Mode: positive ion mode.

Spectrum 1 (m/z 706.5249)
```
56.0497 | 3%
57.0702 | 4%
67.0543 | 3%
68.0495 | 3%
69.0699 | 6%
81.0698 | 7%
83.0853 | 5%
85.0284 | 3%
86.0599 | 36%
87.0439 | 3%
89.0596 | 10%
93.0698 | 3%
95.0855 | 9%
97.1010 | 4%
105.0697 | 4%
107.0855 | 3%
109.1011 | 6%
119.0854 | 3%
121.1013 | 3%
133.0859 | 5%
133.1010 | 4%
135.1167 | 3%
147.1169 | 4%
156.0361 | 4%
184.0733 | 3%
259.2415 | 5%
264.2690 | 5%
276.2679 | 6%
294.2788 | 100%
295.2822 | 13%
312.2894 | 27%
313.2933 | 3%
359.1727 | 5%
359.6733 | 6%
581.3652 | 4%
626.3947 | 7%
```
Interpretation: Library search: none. Candidate ion formulas, none certain: C41H72NO8+ (score 0.80, explains 86%). The first would be C41H71NO8 as [M+H]+. Assuming C41H72NO8+: main product ions: 312.2894 C19H38NO2+, 294.2788 C19H36NO+, 276.2679 C19H34N+, 264.2690 C18H34N+, 259.2415 C19H31+, 147.1169 C11H15+, 133.1010 C10H13+, 109.1011 C8H13+, 95.0855 C7H11+, 86.0599 C4H8NO+, 83.0853 C6H11+, 81.0698 C6H9+, 69.0699 C5H9+. Observed at 366 s.

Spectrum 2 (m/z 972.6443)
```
73.0284 | 2%
73.0648 | 4%
87.0440 | 37% [C4H7O2+]
89.0596 | 100% [C4H9O2+]
107.0703 | 2%
117.0909 | 4% [C6H13O2+]
121.0647 | 13% [C8H9O+]
130.0862 | 4%
131.0702 | 13% [C6H11O3+]
133.0858 | 65% [C6H13O3+]
135.0802 | 2%
147.0803 | 12% [C10H11O+]
149.0960 | 5% [C10H13O+]
163.1116 | 3%
165.0909 | 8% [C10H13O2+]
175.0966 | 10% [C8H15O4+]
177.1121 | 21% [C8H17O4+]
191.1065 | 3%
193.1225 | 2%
209.1170 | 2%
211.1329 | 3%
219.1225 | 3%
221.1381 | 4% [C10H21O5+]
233.1898 | 25% [C16H25O+]
235.1326 | 2%
255.1588 | 2%
259.2054 | 4%
277.2159 | 28% [C18H29O2+]
278.2192 | 2%
283.1749 | 2%
303.2314 | 2%
321.2419 | 5% [C20H33O3+]
955.6173 | 4% [C48H91O18+ loss of NH3]
972.6445 | 15% [C48H94NO18+ (precursor)]
```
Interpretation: Ion C48H94NO18+, likely [M+NH4]+ of C48H90O18; structure open. Estimated probability 0.71. Observed at 395 s.
Structure candidates for C48H90O18 [M+NH4]+, most likely first: CC(C)(C)CC(C)(C)c1ccc(OCCOCCOCCOCCOCCOCCOCCOCCOCCOCCOCCOCCOCCOCCOCCOCCOCCO)cc1 0.41; CCCCCCCCc1ccc(OCCOCCOCCOCCOCCOCCOCCOCCOCCOCCOCCOCCOCCOCCOCCOCCOCCO)cc1 0.09; other 0.50

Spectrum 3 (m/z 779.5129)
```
57.0701 | 46% [C4H9+]
73.0648 | 3%
87.0440 | 32% [C4H7O2+]
89.0596 | 100% [C4H9O2+]
90.0630 | 2%
117.0908 | 2%
121.0647 | 13% [C8H9O+]
130.0861 | 2%
131.0703 | 10% [C6H11O3+]
133.0858 | 59% [C6H13O3+]
134.0892 | 2%
135.0802 | 2%
147.0804 | 10% [C10H11O+]
149.0960 | 5% [C10H13O+]
163.1117 | 3%
165.0909 | 7% [C10H13O2+]
175.0966 | 6% [C8H15O4+]
177.1122 | 15% [C8H17O4+]
184.0734 | 3%
191.1064 | 3%
193.1223 | 2%
209.1168 | 2%
221.1381 | 2%
233.1898 | 20% [C16H25O+]
259.2054 | 3%
277.2159 | 23% [C18H29O2+]
278.2194 | 3%
321.2420 | 3%
```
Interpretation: Tentatively Triton X-100.13, CC(C)(C)CC(C)(C)c1ccc(OCCOCCOCCOCCOCCOCCOCCOCCOCCOCCOCCOCCOCCO)cc1 (C40H74O14, [M+H]+). Likely class: Benzene and substituted derivatives. Estimated probability 0.54. Observed at 396 s.
Structure candidates for C40H74O14 [M+H]+, most likely first: Triton X-100.13, CC(C)(C)CC(C)(C)c1ccc(OCCOCCOCCOCCOCCOCCOCCOCCOCCOCCOCCOCCOCCO)cc1 0.54; CCCCCCCCc1ccc(OCCOCCOCCOCCOCCOCCOCCOCCOCCOCCOCCOCCOCCO)cc1 0.05; other 0.41

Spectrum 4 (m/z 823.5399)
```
73.0648 | 4%
87.0440 | 39% [C4H7O2+]
89.0596 | 100% [C4H9O2+]
90.0630 | 2%
107.0702 | 2%
117.0909 | 3%
121.0647 | 13% [C8H9O+]
130.0863 | 4%
131.0703 | 12% [C6H11O3+]
133.0859 | 62% [C6H13O3+]
135.0803 | 3%
147.0804 | 10% [C10H11O+]
149.0961 | 6% [C10H13O+]
163.1118 | 2%
165.0909 | 7% [C10H13O2+]
175.0967 | 6% [C8H15O4+]
177.1122 | 17% [C8H17O4+]
191.1066 | 3%
193.1223 | 3%
209.1171 | 2%
211.1330 | 2%
221.1381 | 3%
233.1899 | 21% [C16H25O+]
234.1932 | 2%
235.1329 | 2%
259.2057 | 3%
277.2160 | 24% [C18H29O2+]
278.2195 | 3%
321.2422 | 4%
```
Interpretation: Best ion formula, uncertain: C42H79O15+. Estimated probability 0.84. Observed at 397 s.

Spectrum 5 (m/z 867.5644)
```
73.0648 | 4% [C4H9O+]
87.0440 | 41% [C4H7O2+]
89.0596 | 100% [C4H9O2+]
107.0703 | 3%
117.0909 | 4%
119.0856 | 2%
121.0647 | 13% [C8H9O+]
130.0862 | 6%
131.0702 | 12% [C6H11O3+]
133.0859 | 60% [C6H13O3+]
134.0892 | 2%
135.0804 | 3%
147.0804 | 10% [C10H11O+]
149.0961 | 6% [C10H13O+]
163.1117 | 3%
165.0909 | 7% [C10H13O2+]
175.0966 | 7% [C8H15O4+]
177.1122 | 16% [C8H17O4+]
191.1064 | 3%
193.1222 | 2%
219.1220 | 2%
221.1381 | 3%
233.1899 | 21% [C16H25O+]
259.2055 | 3%
277.2159 | 23% [C18H29O2+]
278.2195 | 3%
321.2414 | 4%
```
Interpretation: Best ion formula, uncertain: C44H83O16+. Estimated probability 0.68. Observed at 398 s.
Structure candidates for C44H82O16 [M+H]+, most likely first: CC(C)(C)CC(C)(C)c1ccc(OCCOCCOCCOCCOCCOCCOCCOCCOCCOCCOCCOCCOCCOCCOCCO)cc1 0.41; CCCCCCCCc1ccc(OCCOCCOCCOCCOCCOCCOCCOCCOCCOCCOCCOCCOCCOCCOCCO)cc1 0.13; other 0.46

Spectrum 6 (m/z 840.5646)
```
73.0648 | 3%
87.0440 | 31% [C4H7O2+]
89.0596 | 100% [C4H9O2+]
90.0629 | 2%
107.0702 | 2%
117.0908 | 2%
119.0855 | 2%
121.0647 | 15% [C8H9O+]
130.0862 | 6%
131.0703 | 10% [C6H11O3+]
133.0859 | 61% [C6H13O3+]
135.0803 | 3%
147.0803 | 12% [C10H11O+]
149.0961 | 7% [C10H13O+]
159.1167 | 3%
163.1117 | 4% [C11H15O+]
165.0910 | 7% [C10H13O2+]
175.0968 | 6% [C8H15O4+]
177.1122 | 19% [C8H17O4+]
191.1065 | 3%
193.1224 | 2%
209.1169 | 2%
221.1381 | 3%
233.1898 | 22% [C16H25O+]
234.1933 | 2%
259.2057 | 3%
277.2159 | 25% [C18H29O2+]
278.2192 | 2%
321.2419 | 4% [C20H33O3+]
377.3197 | 17% [C28H41+]
378.3228 | 4%
823.5424 | 3%
840.5675 | 7% [C42H82NO15+ (precursor)]
```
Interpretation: Ion C42H82NO15+, likely [M+NH4]+ of C42H78O15; structure open. Estimated probability 0.74. Observed at 406 s.
Structure candidates for C42H78O15 [M+NH4]+, most likely first: Triton X-100.14, CC(C)(C)CC(C)(C)c1ccc(OCCOCCOCCOCCOCCOCCOCCOCCOCCOCCOCCOCCOCCOCCO)cc1 0.30; CCCCCCCCc1ccc(OCCOCCOCCOCCOCCOCCOCCOCCOCCOCCOCCOCCOCCOCCO)cc1 0.15; other 0.55

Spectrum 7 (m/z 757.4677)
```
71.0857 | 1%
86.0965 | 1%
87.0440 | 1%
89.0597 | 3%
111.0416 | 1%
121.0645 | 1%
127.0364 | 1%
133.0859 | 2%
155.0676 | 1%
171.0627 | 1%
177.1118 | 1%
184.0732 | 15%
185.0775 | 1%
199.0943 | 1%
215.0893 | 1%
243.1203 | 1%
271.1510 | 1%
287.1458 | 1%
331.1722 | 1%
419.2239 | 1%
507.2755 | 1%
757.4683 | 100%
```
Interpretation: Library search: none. No confident formula. Low-mass fragments fit 133.0859 C6H13O3+, 89.0597 C4H9O2+, 87.0440 C4H7O2+, 86.0965 C5H12N+, 71.0857 C5H11+. Observed at 408 s.

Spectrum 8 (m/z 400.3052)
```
57.0702 | 32% [C4H9+ (piece *C(C)(C)C)]
71.0856 | 3%
81.0698 | 3%
89.0596 | 49%
93.0698 | 6% [C7H9+]
95.0490 | 2%
105.0697 | 2%
107.0854 | 2%
121.0647 | 61% [C8H9O+]
122.0680 | 3%
133.0859 | 23%
145.1012 | 3%
147.0805 | 5% [C10H11O+]
157.0497 | 2%
165.0909 | 40% [C10H13O2+]
166.0946 | 2%
177.1123 | 6%
183.1017 | 4% [C10H15O3+]
196.0969 | 3%
201.1637 | 7% [C15H21+]
209.1170 | 11% [C12H17O3+]
227.1278 | 3%
233.1901 | 3%
271.1538 | 100% [C14H23O5+ (piece *c1ccc(OCCOCCOCCOCCO)cc1)]
272.1571 | 10%
277.2160 | 3%
383.2794 | 9% [C22H39O5+ loss of NH3]
```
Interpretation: [M+NH4]+ of C22H38O5, probably Triton X-45(n=4), CC(C)(C)CC(C)(C)c1ccc(OCCOCCOCCOCCO)cc1. Likely class: Benzene and substituted derivatives. Estimated probability 0.79. Observed at 410 s.
Structure candidates for C22H38O5 [M+NH4]+, most likely first: Triton X-45(n=4), CC(C)(C)CC(C)(C)c1ccc(OCCOCCOCCOCCO)cc1 0.79; other 0.21

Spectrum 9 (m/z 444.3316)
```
57.0702 | 39% [C4H9+ (piece *C(C)(C)C)]
69.0699 | 3%
71.0855 | 3%
87.0440 | 3%
89.0596 | 72%
93.0699 | 6% [C7H9+]
99.0440 | 3%
107.0854 | 2%
121.0647 | 61% [C8H9O+]
122.0680 | 3%
130.0862 | 2%
133.0859 | 51%
135.0804 | 2%
147.0803 | 9% [C10H11O+]
149.0960 | 5% [C10H13O+]
161.1323 | 4% [C12H17+]
163.1113 | 2%
165.0909 | 43% [C10H13O2+]
166.0940 | 2%
177.1120 | 8%
183.0412 | 3%
209.1171 | 17% [C12H17O3+]
227.1275 | 4%
233.1898 | 10% [C16H25O+ (piece *CCOc1ccc(C(C)(C)CC(C)(C)C)cc1)]
253.1948 | 12%
271.1545 | 3%
271.2056 | 36%
277.2158 | 12%
315.0929 | 3%
315.1798 | 100% [C16H27O6+ (piece *c1ccc(OCCOCCOCCOCCOCCO)cc1)]
316.1833 | 9%
426.0969 | 67%
427.1010 | 14%
427.3054 | 27% [C24H43O6+ loss of NH3]
428.3090 | 3%
444.3277 | 2% [C24H46NO6+ (precursor)]
```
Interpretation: [M+NH4]+ of C24H42O6, probably CC(C)(C)CC(C)(C)c1ccc(OCCOCCOCCOCCOCCO)cc1. Estimated probability 0.75. Observed at 410 s.
Structure candidates for C24H42O6 [M+NH4]+, most likely first: CC(C)(C)CC(C)(C)c1ccc(OCCOCCOCCOCCOCCO)cc1 0.75; other 0.25

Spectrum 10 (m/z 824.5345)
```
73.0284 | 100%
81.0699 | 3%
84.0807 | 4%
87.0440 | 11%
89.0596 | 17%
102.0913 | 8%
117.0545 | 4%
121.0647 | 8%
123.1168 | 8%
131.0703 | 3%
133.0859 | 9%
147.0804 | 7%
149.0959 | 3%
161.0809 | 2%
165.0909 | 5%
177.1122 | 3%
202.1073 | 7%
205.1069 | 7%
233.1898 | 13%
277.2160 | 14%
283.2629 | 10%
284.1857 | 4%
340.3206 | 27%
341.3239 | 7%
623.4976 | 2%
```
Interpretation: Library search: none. No confident formula. Low-mass fragments fit 133.0859 C6H13O3+, 123.1168 C9H15+, 121.0647 C8H9O+, 102.0913 C5H12NO+, 89.0596 C4H9O2+, 87.0440 C4H7O2+, 73.0284 C3H5O2+. Observed at 423 s.

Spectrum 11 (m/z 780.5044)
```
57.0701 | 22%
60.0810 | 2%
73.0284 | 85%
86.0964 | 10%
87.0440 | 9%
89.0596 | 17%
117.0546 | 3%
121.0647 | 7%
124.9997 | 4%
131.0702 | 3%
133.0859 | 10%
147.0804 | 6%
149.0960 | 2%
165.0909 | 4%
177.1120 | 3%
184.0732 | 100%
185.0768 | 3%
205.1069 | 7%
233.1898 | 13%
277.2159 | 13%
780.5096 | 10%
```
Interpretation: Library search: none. No confident formula. Low-mass fragments fit 133.0859 C6H13O3+, 121.0647 C8H9O+, 89.0596 C4H9O2+, 87.0440 C4H7O2+, 86.0964 C5H12N+, 73.0284 C3H5O2+, 57.0701 C4H9+. Observed at 425 s.

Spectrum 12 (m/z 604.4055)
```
57.0701 | 38% [C4H9+]
73.0284 | 100% [C3H5O2+]
87.0440 | 9% [C4H7O2+]
89.0596 | 39% [C4H9O2+]
93.0698 | 2%
117.0545 | 4%
121.0647 | 20% [C8H9O+]
131.0701 | 3%
133.0858 | 26% [C6H13O3+]
147.0802 | 9% [C10H11O+]
149.0959 | 3%
161.0808 | 2%
163.1115 | 2%
165.0908 | 16% [C10H13O2+]
177.1122 | 9% [C8H17O4+]
191.1063 | 3%
205.1069 | 7% [C9H17O5+]
209.1171 | 6% [C12H17O3+]
233.1898 | 21% [C16H25O+]
259.2055 | 2%
277.2159 | 26% [C18H29O2+]
278.2192 | 2%
321.2418 | 5% [C20H33O3+]
447.2579 | 9% [C22H39O9+]
559.3838 | 7% [C30H55O9+ loss of CH3NO]
604.4048 | 32% [C31H58NO10+ (precursor)]
```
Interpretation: Ion C31H58NO10+, likely [M+NH4]+ of C31H54O10; structure open. Estimated probability 0.77. Observed at 431 s.
Structure candidates for C31H54O10 [M+NH4]+, most likely first: CC(C)(C)CC(C)(C)c1ccc(OCCOCCOCCOCCOCCOCCOCCOCCOC=O)cc1 (in silico) 0.17; other 0.83

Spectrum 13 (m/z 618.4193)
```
57.0701 | 11% [C4H9+]
87.0440 | 100% [C4H7O2+]
89.0596 | 4% [C4H9O2+]
121.0646 | 4%
131.0702 | 3%
133.0858 | 2%
147.0803 | 2%
165.0908 | 3%
219.1225 | 2%
233.1898 | 5% [C16H25O+]
277.2159 | 6% [C18H29O2+]
618.4207 | 10% [C32H60NO10+ (precursor)]
```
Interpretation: Tentatively CCCCCCCCc1ccc(OCCOCCOCCOCCOCCOCCOCCOCCOC(C)=O)cc1 or a related isomer (C32H56O10, [M+NH4]+). Estimated probability 0.50. Observed at 435 s.
Structure candidates for C32H56O10 [M+NH4]+, most likely first: CCCCCCCCc1ccc(OCCOCCOCCOCCOCCOCCOCCOCCOC(C)=O)cc1 0.21; CC(=O)OCCOCCOCCOCCOCCOCCOCCOCCOc1ccc(C(C)(C)CC(C)(C)C)cc1 (in silico) 0.05; other 0.74

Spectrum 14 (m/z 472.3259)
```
57.0701 | 57% [C4H9+]
69.0699 | 3%
73.0284 | 82% [C3H5O2+]
87.0440 | 4%
89.0596 | 59%
93.0698 | 6% [C7H9+]
121.0647 | 59% [C8H9O+]
122.0681 | 3%
130.0861 | 3%
133.0858 | 46%
147.0803 | 11% [C10H11O+]
149.0959 | 3%
165.0909 | 46% [C10H13O2+]
166.0945 | 3%
177.1122 | 9%
205.1070 | 2%
209.1170 | 17% [C12H17O3+]
227.1274 | 4%
233.1899 | 18% [C16H25O+]
271.1537 | 3%
277.2159 | 19% [C18H29O2+]
278.2191 | 2%
315.1797 | 100% [C16H27O6+]
316.1830 | 11%
321.2423 | 3%
343.1751 | 3%
427.3050 | 20% [C24H43O6+ loss of CH3NO]
428.3088 | 3%
472.3265 | 28% [C25H46NO7+ (precursor)]
```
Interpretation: Ion C25H46NO7+, likely [M+NH4]+ of C25H42O7; structure open. Likely class: Benzene and substituted derivatives. Estimated probability 0.80. Observed at 436 s.
Structure candidates for C25H42O7 [M+NH4]+, most likely first: CC(C)(C)CC(C)(C)c1ccc(OCCOCCOCCOCCOCCOC=O)cc1 (in silico) 0.17; other 0.83

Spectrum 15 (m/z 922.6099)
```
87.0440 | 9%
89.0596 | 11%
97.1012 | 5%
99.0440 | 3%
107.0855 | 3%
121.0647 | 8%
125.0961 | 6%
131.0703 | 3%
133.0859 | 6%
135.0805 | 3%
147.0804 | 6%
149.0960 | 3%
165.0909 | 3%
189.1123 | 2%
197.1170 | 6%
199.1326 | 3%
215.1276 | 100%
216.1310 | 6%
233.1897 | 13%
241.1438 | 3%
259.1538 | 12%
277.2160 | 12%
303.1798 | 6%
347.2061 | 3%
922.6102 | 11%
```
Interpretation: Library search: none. No confident formula. Low-mass fragments fit 133.0859 C6H13O3+, 125.0961 C8H13O+, 121.0647 C8H9O+, 97.1012 C7H13+, 89.0596 C4H9O2+, 87.0440 C4H7O2+. Observed at 444 s.

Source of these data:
Species: Alternaria
Acquired on: Q Exactive
Study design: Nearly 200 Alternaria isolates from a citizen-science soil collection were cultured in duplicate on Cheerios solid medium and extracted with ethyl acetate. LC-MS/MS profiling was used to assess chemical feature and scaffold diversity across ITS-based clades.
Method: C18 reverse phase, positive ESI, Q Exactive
Material: fungal culture extract
Extract: ethyl acetate
Time: 3 weeks
Data set: Chemical and Genetic Fungal Diversity
